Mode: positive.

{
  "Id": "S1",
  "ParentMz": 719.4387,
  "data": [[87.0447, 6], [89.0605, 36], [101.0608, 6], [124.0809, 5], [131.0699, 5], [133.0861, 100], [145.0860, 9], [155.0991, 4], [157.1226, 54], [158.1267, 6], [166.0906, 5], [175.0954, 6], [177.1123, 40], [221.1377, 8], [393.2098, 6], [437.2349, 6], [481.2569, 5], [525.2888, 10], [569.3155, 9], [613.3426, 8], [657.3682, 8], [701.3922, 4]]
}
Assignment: Fragments with one fitting formula: 101.0608 C5H9O2+, 89.0605 C4H9O2+, 87.0447 C4H7O2+. Commonly read as 89.0605 (polyethylene glycol unit), though other structures fit. RT 5.9 min.

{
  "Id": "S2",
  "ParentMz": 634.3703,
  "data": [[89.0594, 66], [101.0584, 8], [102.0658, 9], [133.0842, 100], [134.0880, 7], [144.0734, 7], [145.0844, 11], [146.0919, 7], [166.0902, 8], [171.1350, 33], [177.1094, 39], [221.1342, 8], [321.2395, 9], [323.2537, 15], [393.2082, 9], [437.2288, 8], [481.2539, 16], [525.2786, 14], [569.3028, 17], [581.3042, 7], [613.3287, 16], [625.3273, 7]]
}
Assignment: Fragments with one fitting formula: 146.0919 C5H12N3O2+, 102.0658 C3H8N3O+, 89.0594 C4H9O2+. Commonly read as 89.0594 (polyethylene glycol unit), though other structures fit. RT 6.0 min.

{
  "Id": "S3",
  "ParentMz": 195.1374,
  "data": [[91.0539, 17, "C7H7+"], [93.0692, 10, "C7H9+"], [105.0455, 10], [105.0702, 15, "C8H9+"], [107.0499, 9, "C7H7O+"], [107.0866, 17, "C8H11+"], [109.1011, 20, "C8H13+"], [110.0714, 21], [111.0808, 17, "C7H11O+"], [119.0846, 23], [121.1007, 11, "C9H13+"], [123.0457, 7], [123.1173, 10, "C9H15+"], [125.0969, 9, "C8H13O+"], [133.1017, 23], [134.1086, 15, "C10H14+•"], [135.0441, 10], [137.0947, 7], [138.0662, 100], [149.1319, 19, "C11H17+"], [165.0897, 6], [167.1437, 10, "C11H19O+"]]
}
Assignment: Ion C12H19O2+, likely [M+H]+ of C12H18O2; structure open. RT 5.9 min.

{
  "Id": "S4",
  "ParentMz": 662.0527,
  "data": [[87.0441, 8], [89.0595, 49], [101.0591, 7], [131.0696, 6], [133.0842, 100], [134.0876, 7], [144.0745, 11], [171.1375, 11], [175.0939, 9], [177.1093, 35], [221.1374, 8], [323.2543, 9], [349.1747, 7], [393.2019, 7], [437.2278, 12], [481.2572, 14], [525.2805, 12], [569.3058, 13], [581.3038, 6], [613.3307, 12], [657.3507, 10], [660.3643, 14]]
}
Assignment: Fragments with one fitting formula: 89.0595 C4H9O2+, 87.0441 C4H7O2+. Commonly read as 89.0595 (polyethylene glycol unit), though other structures fit. RT 6.0 min.

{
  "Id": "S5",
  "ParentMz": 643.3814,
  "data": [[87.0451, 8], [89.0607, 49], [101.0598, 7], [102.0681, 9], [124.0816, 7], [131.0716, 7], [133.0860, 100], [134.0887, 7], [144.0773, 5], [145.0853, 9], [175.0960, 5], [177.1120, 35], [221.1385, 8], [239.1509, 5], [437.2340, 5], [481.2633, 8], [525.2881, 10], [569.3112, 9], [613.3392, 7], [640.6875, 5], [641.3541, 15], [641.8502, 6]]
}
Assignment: Fragments with one fitting formula: 131.0716 C6H11O3+, 89.0607 C4H9O2+, 87.0451 C4H7O2+. Commonly read as 89.0607 (polyethylene glycol unit), though other structures fit. RT 5.9 min.

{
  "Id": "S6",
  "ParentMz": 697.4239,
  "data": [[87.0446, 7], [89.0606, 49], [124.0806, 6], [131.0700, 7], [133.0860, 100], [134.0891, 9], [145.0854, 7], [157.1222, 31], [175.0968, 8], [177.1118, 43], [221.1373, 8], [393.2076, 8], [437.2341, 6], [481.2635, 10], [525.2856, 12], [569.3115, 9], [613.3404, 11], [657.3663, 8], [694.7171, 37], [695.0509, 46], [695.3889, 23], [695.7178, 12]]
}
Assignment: Fragments with one fitting formula: 89.0606 C4H9O2+, 87.0446 C4H7O2+. Commonly read as 89.0606 (polyethylene glycol unit), though other structures fit. RT 5.9 min.

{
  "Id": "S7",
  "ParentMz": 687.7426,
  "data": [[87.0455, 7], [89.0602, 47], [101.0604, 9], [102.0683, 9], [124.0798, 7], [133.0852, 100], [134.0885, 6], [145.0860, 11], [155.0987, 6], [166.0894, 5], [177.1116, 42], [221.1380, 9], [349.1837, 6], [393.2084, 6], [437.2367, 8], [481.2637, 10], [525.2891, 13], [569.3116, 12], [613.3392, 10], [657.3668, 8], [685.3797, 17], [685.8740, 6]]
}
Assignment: Fragments with one fitting formula: 101.0604 C5H9O2+, 89.0602 C4H9O2+. Commonly read as 89.0602 (polyethylene glycol unit), though other structures fit. RT 5.9 min.

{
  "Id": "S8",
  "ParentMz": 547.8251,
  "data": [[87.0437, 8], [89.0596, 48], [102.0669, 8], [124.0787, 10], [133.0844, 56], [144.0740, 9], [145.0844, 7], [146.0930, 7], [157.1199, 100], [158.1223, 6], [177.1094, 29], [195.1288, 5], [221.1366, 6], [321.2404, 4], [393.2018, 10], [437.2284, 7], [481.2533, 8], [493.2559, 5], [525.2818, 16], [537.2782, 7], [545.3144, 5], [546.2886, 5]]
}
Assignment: Fragments with one fitting formula: 89.0596 C4H9O2+, 87.0437 C4H7O2+. Commonly read as 89.0596 (polyethylene glycol unit), though other structures fit. RT 6.0 min.

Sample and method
Source given for the study: food metagenome
Mass spectrometer: maXis
Sample metadata: method: C18 reverse phase, positive ESI, maXis Impact HD; extract: ethanol-water
Data set: GFOP - Food - Plate1-26;28
